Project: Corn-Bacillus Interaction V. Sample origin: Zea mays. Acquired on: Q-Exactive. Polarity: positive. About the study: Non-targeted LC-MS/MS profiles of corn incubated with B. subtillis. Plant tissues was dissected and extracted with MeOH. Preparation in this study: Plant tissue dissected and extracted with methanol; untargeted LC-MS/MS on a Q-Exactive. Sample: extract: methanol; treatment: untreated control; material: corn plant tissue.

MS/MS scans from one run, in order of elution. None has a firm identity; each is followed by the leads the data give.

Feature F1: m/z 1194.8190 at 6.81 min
83.0493:10[C5H7O+] 107.0491:22[C7H7O+ hydroxybenzyl] 149.0598:12[C9H9O2+] 163.1118:43[C11H15O+] 164.1150:4 203.1431:5[C14H19O+] 205.1224:12[C13H17O2+] 219.1744:100[C15H23O+] 220.1778:15 415.1750:9[C23H27O7+] 563.2276:55 564.2309:18 619.2900:25 620.2935:10 675.3525:23[C40H51O9+] 676.3563:10 729.2905:20[C41H45O12+] 730.2940:9 731.4151:20[C44H59O9+] 732.4185:10 785.3530:7[C45H53O12+] 787.4788:4[C48H67O9+]
Annotation: [M+NH4]+ of C73H108O12, probably Antioxidant 1010, CC(C)(C)c1cc(CCC(=O)OCC(COC(=O)CCc2cc(C(C)(C)C)c(O)c(C(C)(C)C)c2)(COC(=O)CCc2cc(C(C)(C)C)c(O)c(C(C)(C)C)c2)COC(=O)CCc2cc(C(C)(C)C)c(O)c(C(C)(C)C)c2)cc(C(C)(C)C)c1O. (p = 0.84).
Structure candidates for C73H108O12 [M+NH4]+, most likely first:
- 84% Antioxidant 1010, CC(C)(C)c1cc(CCC(=O)OCC(COC(=O)CCc2cc(C(C)(C)C)c(O)c(C(C)(C)C)c2)(COC(=O)CCc2cc(C(C)(C)C)c(O)c(C(C)(C)C)c2)COC(=O)CCc2cc(C(C)(C)C)c(O)c(C(C)(C)C)c2)cc(C(C)(C)C)c1O
- 16% other

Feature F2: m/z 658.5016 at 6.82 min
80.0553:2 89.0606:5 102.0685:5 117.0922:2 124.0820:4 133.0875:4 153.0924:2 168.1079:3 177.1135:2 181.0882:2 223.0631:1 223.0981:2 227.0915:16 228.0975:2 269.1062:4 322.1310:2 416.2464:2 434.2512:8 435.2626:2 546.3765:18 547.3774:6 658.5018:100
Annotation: No formula scored well. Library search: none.

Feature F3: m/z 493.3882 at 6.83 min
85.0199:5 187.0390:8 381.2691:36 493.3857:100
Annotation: Tentative composition C28H54NaO5+. A better scan would help confirm this.

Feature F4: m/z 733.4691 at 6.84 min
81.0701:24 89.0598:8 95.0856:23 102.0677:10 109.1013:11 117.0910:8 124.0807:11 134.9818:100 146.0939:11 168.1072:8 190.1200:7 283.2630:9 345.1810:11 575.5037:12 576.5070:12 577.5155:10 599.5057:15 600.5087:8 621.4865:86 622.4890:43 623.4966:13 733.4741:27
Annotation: Fragments with one fitting formula: 117.0910 C6H13O2+, 109.1013 C8H13+, 95.0856 C7H11+, 89.0598 C4H9O2+, 81.0701 C6H9+. No formula scored well. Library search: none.

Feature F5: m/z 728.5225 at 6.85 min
79.0545:11[C6H7+] 81.0701:44[C6H9+] 83.0858:8[C6H11+] 91.0553:6[C7H7+] 93.0700:15[C7H9+] 95.0856:38[C7H11+] 102.0675:6 107.0855:9[C8H11+] 109.1012:19[C8H13+] 119.0858:6[C9H11+] 121.1012:10[C9H13+] 123.1169:11[C9H15+] 133.1030:7 135.1169:7[C10H15+] 147.1172:6[C11H15+] 169.0264:10[C4H10O5P+] 263.2367:7[C18H31O+] 447.3465:7[C28H47O4+] 575.5041:7[C37H67O4+] 599.5037:100[C39H67O4+] 600.5071:54 601.5131:13
Annotation: [M+NH4]+ of C40H71O8P; probably CCCCCC=CCC=CCCCCCCCC(=O)OCC(COP(=O)(O)OC)OC(=O)CCCCCCCC=CCC=CCCCCC or a near isomer. (p = 0.72).
Structure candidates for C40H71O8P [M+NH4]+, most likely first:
- 72% CCCCCC=CCC=CCCCCCCCC(=O)OCC(COP(=O)(O)OC)OC(=O)CCCCCCCC=CCC=CCCCCC
- 3% CCC=CCC=CCC=CCCCCCCCCCC(=O)OC(COC(=O)CCCCCCCC=CCCCCCC)COP(=O)(O)OC
- 25% other

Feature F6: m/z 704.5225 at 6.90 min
79.0544:5[C6H7+] 81.0701:31[C6H9+] 83.0856:11[C6H11+] 85.1013:9[C6H13+] 93.0700:6[C7H9+] 95.0856:32[C7H11+] 97.1012:7[C7H13+] 107.0855:5[C8H11+] 109.1012:18[C8H13+] 121.1011:5[C9H13+] 123.1169:8[C9H15+] 135.1169:4[C10H15+] 169.0262:12[C4H10O5P+] 239.2369:4[C16H31O+] 263.2369:5[C18H31O+] 447.3465:5 575.5035:100[C37H67O4+] 576.5074:49 577.5158:16
Annotation: Tentatively CCCCC=CCC=CCCCCCCCC(=O)OC(COC(=O)CCCCCCCCCCCCCCCC)COP(=O)(O)OC or a related isomer (C38H71O8P, [M+NH4]+). Likely class: Glycerophospholipids. (p = 0.52).
Structure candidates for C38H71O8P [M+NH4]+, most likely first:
- 30% CCCCCC=CCC=CCCCCCCCC(=O)OC(COC(=O)CCCCCCCCCCCCCCC)COP(=O)(O)OC
- 4% CCCCC=CCC=CCCCCCCCC(=O)OC(COC(=O)CCCCCCCCCCCCCCCC)COP(=O)(O)OC
- 66% other

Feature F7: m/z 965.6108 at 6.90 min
80.0549:2 81.0708:5[C6H9+] 85.0286:7[C4H5O2+] 87.0451:6[C4H7O2+] 89.0607:6 91.0397:5[C3H7O3+] 95.0864:7[C7H11+] 97.0285:8[C5H5O2+] 109.1023:2 117.0923:6 133.0869:2 311.3000:5 347.1010:6[C16H21NaO5P+] 405.1383:11 521.3105:7 523.3349:8 683.3613:20 684.3624:8 685.3770:21 686.3915:6 803.5786:5 965.6143:100[C51H91NaO13P+ precursor]
Annotation: Tentative composition C51H91NaO13P+. A better scan would help confirm this. (p = 0.73)

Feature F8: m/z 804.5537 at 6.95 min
80.0547:28 81.0709:17[C6H9+] 86.0966:40[C5H12N+] 87.0450:22[C4H7O2+] 89.0597:28 95.0866:15[C7H11+] 102.0675:35 115.0758:10[C6H11O2+] 117.0911:27[C6H13O2+] 121.1018:7[C9H13+] 124.0821:30 131.0898:6 133.0860:26 146.0961:15[C10H12N+] 146.9818:100[C2H5NaO4P+] 168.1090:15 175.1344:7 177.1143:14 447.3564:16 621.4862:26 622.5008:14 745.4908:21
Annotation: Tentatively the lipid PC 36:4 (C44H80NO8P, [M+Na]+). A better scan would help confirm this. (p = 0.56)

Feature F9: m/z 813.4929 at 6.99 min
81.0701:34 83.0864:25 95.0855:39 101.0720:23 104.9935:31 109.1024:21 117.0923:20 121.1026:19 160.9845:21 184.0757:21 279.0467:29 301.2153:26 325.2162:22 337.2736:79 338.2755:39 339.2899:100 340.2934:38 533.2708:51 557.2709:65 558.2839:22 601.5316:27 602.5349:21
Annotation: Fragments with one fitting formula: 95.0855 C7H11+, 81.0701 C6H9+. No formula scored well. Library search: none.
